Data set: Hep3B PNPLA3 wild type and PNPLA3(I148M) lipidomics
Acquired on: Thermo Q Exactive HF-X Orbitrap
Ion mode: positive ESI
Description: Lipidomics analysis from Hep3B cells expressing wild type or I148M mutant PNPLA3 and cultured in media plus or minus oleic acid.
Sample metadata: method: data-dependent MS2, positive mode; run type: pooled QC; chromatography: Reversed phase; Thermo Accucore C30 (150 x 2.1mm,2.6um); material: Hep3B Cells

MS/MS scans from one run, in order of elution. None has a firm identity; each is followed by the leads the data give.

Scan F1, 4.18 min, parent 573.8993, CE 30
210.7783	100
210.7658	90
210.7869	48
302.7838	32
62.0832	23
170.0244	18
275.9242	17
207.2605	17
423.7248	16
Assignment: Likely inorganic or metal-containing ion. Estimated probability 0.65.

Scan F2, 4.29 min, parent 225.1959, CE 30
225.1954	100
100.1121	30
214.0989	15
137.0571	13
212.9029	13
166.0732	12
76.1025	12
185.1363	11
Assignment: Best ion formula, uncertain: C13H25N2O+.

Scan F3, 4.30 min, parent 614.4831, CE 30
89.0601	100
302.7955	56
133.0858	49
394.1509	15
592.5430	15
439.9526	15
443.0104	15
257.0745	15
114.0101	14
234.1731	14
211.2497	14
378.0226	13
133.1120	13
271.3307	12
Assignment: Best ion formula, uncertain: C31H68NO10+. Much of the strong signal is not assigned to this ion.

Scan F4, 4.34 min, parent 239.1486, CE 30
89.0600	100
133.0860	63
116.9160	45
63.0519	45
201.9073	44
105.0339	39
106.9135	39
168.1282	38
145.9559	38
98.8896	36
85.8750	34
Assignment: Best ion formula, uncertain: C10H23O6+. This scan alone may not settle the call. Much of the strong signal is not assigned to this ion. The spectrum may be mixed.

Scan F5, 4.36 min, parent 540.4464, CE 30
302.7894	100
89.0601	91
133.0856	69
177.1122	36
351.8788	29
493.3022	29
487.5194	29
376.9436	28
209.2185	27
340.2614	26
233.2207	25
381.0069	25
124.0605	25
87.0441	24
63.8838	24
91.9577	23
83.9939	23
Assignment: Best ion formula, uncertain: C28H62NO8+. This spectrum alone may not be enough to confirm it. Much of the strong signal is not assigned to this ion.

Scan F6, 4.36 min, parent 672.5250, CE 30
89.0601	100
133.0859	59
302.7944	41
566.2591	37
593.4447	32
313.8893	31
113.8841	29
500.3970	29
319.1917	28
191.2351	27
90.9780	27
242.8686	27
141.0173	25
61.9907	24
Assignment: No confident match or formula.

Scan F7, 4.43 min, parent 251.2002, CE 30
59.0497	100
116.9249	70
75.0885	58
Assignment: Best ion formula, uncertain: C16H27O2+. The spectrum may be mixed.

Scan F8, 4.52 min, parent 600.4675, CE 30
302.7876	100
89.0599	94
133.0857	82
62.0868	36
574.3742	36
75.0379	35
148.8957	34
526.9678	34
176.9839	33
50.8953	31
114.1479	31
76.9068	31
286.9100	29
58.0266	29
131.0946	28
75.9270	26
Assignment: The ion is C30H66NO10+. Much of the strong signal is not assigned to this ion.

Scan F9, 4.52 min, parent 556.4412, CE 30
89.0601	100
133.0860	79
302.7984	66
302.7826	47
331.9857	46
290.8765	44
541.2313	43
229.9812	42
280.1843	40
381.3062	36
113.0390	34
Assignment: Tentatively Octaethylene glycol monododecyl ether, CCCCCCCCCCCCOCCOCCOCCOCCOCCOCCOCCOCCO or a related isomer (C28H58O9, [M+NH4]+).

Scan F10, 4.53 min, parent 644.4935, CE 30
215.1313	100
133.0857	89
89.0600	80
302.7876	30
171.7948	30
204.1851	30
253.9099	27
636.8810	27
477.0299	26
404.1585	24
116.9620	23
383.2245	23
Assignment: Best ion formula, uncertain: C32H70NO11+. Estimated probability 0.74.
Peak formulas, by exact mass: 89.0600: C4H9O2+; 133.0857: C6H13O3+; 215.1313: C14H17NO+•

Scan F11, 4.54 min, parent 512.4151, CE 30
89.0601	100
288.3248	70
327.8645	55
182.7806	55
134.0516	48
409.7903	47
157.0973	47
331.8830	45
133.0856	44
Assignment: Best ion formula, uncertain: C26H58NO8+. Much of the strong signal is not assigned to this ion.

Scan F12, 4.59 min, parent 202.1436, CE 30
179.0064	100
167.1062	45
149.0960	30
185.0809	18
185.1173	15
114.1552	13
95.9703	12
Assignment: Ion C10H20NO3+, likely [M+NH4]+ of C10H16O3; structure open. The spectrum may be mixed.

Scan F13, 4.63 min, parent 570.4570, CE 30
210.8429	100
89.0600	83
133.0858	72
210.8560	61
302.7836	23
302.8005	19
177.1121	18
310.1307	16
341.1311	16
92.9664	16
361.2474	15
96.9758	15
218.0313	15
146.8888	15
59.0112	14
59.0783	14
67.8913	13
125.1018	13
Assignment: Best ion formula, uncertain: C29H64NO9+. This spectrum alone may not be enough to confirm it. Much of the strong signal is not assigned to this ion.

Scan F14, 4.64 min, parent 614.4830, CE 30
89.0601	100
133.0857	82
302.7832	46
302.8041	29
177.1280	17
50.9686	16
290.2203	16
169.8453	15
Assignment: Best ion formula, uncertain: C31H68NO10+. Estimated probability 0.63.
Chance of each structure for C31H64O10 [M+NH4]+: 0.22 CCCCCCCCCCCCCOCCOCCOCCOCCOCCOCCOCCOCCOCCO; 0.78 none of these
Peak formulas, by exact mass: 89.0601: C4H9O2+; 133.0857: C6H13O3+; 177.1280: C12H17O+

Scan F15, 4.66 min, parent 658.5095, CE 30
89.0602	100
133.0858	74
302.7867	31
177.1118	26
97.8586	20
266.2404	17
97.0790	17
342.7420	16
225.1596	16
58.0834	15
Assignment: Best ion formula, uncertain: C33H72NO11+. This spectrum alone may not be enough to confirm it. Estimated probability 0.80.
Chance of each structure for C33H68O11 [M+NH4]+: 0.16 C13-Alcohol-10-ethoxylate, CCCCCCCCCCCCCOCCOCCOCCOCCOCCOCCOCCOCCOCCOCCO; 0.84 none of these
Peak formulas, by exact mass: 89.0602: C4H9O2+; 133.0858: C6H13O3+; 177.1118: C8H17O4+

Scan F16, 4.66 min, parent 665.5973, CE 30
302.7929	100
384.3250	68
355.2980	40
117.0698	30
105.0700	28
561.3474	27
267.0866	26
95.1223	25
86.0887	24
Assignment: Unassigned.

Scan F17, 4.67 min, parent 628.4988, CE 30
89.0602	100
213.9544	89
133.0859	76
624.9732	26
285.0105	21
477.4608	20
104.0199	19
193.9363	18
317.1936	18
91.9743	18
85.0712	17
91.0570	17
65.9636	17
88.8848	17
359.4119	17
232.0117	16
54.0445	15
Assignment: Best ion formula, uncertain: C32H70NO10+.

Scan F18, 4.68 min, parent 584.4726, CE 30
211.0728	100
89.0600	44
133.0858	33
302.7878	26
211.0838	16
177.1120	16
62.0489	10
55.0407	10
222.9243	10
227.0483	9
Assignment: Best ion formula, uncertain: C30H66NO9+. Much of the strong signal is not assigned to this ion.

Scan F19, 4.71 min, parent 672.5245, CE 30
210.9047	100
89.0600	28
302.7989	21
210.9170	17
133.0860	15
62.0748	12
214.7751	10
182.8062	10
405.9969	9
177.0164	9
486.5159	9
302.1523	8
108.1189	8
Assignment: Not annotated.

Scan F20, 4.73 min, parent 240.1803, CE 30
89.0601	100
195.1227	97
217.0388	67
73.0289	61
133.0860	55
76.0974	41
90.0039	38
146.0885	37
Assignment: [M+NH4]+ of C10H22O5, probably 3,6,9,12-Tetraoxatetradecan-1-ol, CCOCCOCCOCCOCCO. Estimated probability 0.72. The spectrum may be mixed.
Chance of each structure for C10H22O5 [M+NH4]+: 0.72 3,6,9,12-Tetraoxatetradecan-1-ol, CCOCCOCCOCCOCCO; 0.28 none of these
Peak formulas, by exact mass: 73.0289: C3H5O2+; 89.0601: C4H9O2+; 195.1227: C8H19O5+ (C2H7N lost)

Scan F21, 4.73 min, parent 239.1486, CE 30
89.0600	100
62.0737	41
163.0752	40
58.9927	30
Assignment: Best ion formula, uncertain: C10H23O6+.

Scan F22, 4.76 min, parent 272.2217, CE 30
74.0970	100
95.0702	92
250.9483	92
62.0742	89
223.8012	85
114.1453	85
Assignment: Best ion formula, uncertain: C15H30NO3+. Much of the strong signal is not assigned to this ion. The spectrum may be mixed.

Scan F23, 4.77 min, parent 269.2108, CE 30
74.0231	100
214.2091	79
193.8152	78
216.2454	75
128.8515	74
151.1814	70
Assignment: Best ion formula, uncertain: C16H29O3+. This ion alone may not settle the call. Much of the strong signal is not assigned to this ion. The spectrum may be mixed.

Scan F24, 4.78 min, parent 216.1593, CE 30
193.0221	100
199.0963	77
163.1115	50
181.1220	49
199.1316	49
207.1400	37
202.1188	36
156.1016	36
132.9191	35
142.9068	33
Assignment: Best ion formula, uncertain: C11H22NO3+. This spectrum alone may not be enough to confirm it. The spectrum may be mixed.

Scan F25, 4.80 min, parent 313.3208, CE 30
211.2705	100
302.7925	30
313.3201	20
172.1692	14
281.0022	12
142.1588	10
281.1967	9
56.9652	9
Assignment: Best ion formula, uncertain: C19H41N2O+. This spectrum alone may not be enough to confirm it. Much of the strong signal is not assigned to this ion. The spectrum may be mixed.
